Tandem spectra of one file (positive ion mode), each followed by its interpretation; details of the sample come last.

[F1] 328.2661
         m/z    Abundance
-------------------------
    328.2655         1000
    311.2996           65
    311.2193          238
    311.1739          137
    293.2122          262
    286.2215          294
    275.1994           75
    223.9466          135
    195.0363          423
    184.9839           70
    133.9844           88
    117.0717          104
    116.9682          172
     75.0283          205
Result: Losses from the precursor: C3H6 to 286.2215. RT = 14.9 min

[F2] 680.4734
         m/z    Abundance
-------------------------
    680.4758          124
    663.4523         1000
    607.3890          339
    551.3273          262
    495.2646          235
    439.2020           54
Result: [M+NH4]+ of C42H63O4P; probably Tris(2,4-di-tert-butylphenyl)phosphate, CC(C)(C)c1ccc(OP(=O)(Oc2ccc(C(C)(C)C)cc2C(C)(C)C)Oc2ccc(C(C)(C)C)cc2C(C)(C)C)c(C(C)(C)C)c1 or a near isomer. Class: Organic phosphoric acids and derivatives. (p = 0.78). RT = 17.6 min.
Fragment ions: m/z 439.2020 C26H32O4P+; m/z 495.2646 C30H40O4P+ (loss of C12H27N); m/z 551.3273 C34H48O4P+ (loss of C8H19N); m/z 607.3890 C38H56O4P+ (loss of C4H11N); m/z 663.4523 C42H64O4P+ (loss of NH3); m/z 680.4758 C42H67NO4P+ precursor
Ranked candidates for C42H63O4P [M+NH4]+: Tris(2,4-di-tert-butylphenyl)phosphate, CC(C)(C)c1ccc(OP(=O)(Oc2ccc(C(C)(C)C)cc2C(C)(C)C)Oc2ccc(C(C)(C)C)cc2C(C)(C)C)c(C(C)(C)C)c1: 0.36; tris(3,5-ditert-butylphenyl) phosphate, CC(C)(C)c1cc(OP(=O)(Oc2cc(C(C)(C)C)cc(C(C)(C)C)c2)Oc2cc(C(C)(C)C)cc(C(C)(C)C)c2)cc(C(C)(C)C)c1: 0.04; none of these: 0.60

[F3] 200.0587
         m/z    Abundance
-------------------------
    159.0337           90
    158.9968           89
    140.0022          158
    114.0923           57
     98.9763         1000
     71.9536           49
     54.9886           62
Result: Probably not a sample metabolite as such: calcium adduct ion, CaC7H14NO3+. (p = 0.58). RT = 15.1 min

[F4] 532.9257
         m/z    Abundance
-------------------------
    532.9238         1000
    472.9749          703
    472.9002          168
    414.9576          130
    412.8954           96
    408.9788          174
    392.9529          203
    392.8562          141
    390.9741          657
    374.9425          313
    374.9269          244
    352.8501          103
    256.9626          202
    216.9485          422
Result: Reads as inorganic or metal-containing ion. (p = 0.80). RT = 18.3 min

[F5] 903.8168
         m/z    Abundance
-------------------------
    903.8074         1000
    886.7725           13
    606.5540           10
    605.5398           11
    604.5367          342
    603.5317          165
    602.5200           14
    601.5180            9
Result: Tentative composition C57H108NO6+. The selected precursor is its M+1 isotope peak. RT = 13.7 min

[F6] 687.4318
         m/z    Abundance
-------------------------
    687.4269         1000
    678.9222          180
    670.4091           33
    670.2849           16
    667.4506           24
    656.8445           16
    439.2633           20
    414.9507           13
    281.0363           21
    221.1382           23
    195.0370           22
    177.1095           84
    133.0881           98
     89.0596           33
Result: Losses from the precursor: NH3 to 670.4091. Fragments with one fitting formula: 89.0596 C4H9O2+. Possible markers: 89.0596 (polyethylene glycol unit). RT = 18.0 min

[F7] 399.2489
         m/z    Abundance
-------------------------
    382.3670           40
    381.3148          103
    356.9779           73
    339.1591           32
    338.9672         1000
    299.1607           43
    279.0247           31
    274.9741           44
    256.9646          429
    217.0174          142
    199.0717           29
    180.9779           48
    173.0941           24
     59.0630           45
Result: Tentative composition C18H40O7P+. Some main peaks are unassigned, so the spectrum may be mixed. RT = 15.5 min

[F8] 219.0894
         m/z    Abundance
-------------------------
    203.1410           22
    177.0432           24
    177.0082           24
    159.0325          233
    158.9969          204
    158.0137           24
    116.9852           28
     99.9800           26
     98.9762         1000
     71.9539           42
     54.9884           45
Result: Reads as metal adduct ion. (p = 0.71). RT = 15.1 min

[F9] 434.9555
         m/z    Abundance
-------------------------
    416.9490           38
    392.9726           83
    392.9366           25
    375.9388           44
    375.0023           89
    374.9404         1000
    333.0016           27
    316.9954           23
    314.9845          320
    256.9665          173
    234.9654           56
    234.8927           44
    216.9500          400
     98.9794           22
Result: Reads as inorganic or metal-containing ion. (p = 0.80). RT = 18.2 min

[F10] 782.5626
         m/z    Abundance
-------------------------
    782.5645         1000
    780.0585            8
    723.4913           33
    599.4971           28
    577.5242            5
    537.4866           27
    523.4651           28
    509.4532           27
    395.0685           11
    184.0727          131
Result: Tentative composition C42H82NNaO8P+. Class: Glycerophospholipids. (p = 0.86). RT = 13.6 min.
Fragment ions: m/z 509.4532 C30H62NaO4+; m/z 723.4913 C39H73NaO8P+ (loss of C3H9N); m/z 782.5645 C42H82NNaO8P+ precursor

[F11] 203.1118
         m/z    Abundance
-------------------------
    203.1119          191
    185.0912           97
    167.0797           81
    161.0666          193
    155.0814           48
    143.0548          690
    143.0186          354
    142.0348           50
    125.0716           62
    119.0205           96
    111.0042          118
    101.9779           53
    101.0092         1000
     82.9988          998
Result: Losses from the precursor: C3H6 to 161.0666. RT = 18.4 min

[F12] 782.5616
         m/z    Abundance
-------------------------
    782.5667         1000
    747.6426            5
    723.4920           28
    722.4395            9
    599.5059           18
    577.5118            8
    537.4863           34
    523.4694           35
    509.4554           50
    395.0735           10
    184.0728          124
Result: Tentative composition C42H82NNaO8P+. Class: Glycerophospholipids. (p = 0.73). RT = 17.0 min.
Fragment ions: m/z 523.4694 C31H64NaO4+; m/z 723.4920 C39H73NaO8P+ (loss of C3H9N); m/z 782.5667 C42H82NNaO8P+ precursor

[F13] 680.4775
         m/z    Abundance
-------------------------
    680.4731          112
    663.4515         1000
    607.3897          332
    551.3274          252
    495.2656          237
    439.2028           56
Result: [M+NH4]+ of C42H63O4P; probably Tris(2,4-di-tert-butylphenyl)phosphate, CC(C)(C)c1ccc(OP(=O)(Oc2ccc(C(C)(C)C)cc2C(C)(C)C)Oc2ccc(C(C)(C)C)cc2C(C)(C)C)c(C(C)(C)C)c1 or a near isomer. (p = 0.78). RT = 14.0 min.
Fragment ions: m/z 439.2028 C26H32O4P+; m/z 495.2656 C30H40O4P+ (loss of C12H27N); m/z 551.3274 C34H48O4P+ (loss of C8H19N); m/z 607.3897 C38H56O4P+ (loss of C4H11N); m/z 663.4515 C42H64O4P+ (loss of NH3)
Ranked candidates for C42H63O4P [M+NH4]+: Tris(2,4-di-tert-butylphenyl)phosphate, CC(C)(C)c1ccc(OP(=O)(Oc2ccc(C(C)(C)C)cc2C(C)(C)C)Oc2ccc(C(C)(C)C)cc2C(C)(C)C)c(C(C)(C)C)c1: 0.36; tris(3,5-ditert-butylphenyl) phosphate, CC(C)(C)c1cc(OP(=O)(Oc2cc(C(C)(C)C)cc(C(C)(C)C)c2)Oc2cc(C(C)(C)C)cc(C(C)(C)C)c2)cc(C(C)(C)C)c1: 0.04; none of these: 0.60

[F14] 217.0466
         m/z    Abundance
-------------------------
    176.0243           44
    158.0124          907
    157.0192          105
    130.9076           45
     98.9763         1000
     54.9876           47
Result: Probably not a sample metabolite as such: calcium adduct ion, CaC4H14N2O4Na+. (p = 0.58). RT = 15.4 min

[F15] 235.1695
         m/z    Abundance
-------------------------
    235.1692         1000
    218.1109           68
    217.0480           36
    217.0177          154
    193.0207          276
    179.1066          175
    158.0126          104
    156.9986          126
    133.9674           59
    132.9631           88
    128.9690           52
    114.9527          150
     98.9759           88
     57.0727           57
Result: Ion C15H23O2+, likely [M+H]+ of C15H22O2; structure open. RT = 15.9 min

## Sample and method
Organism or sample type: Homo sapiens
This injection: method: positive mode QTOF; material: fasted plasma; clinical group: healthy control
Dataset: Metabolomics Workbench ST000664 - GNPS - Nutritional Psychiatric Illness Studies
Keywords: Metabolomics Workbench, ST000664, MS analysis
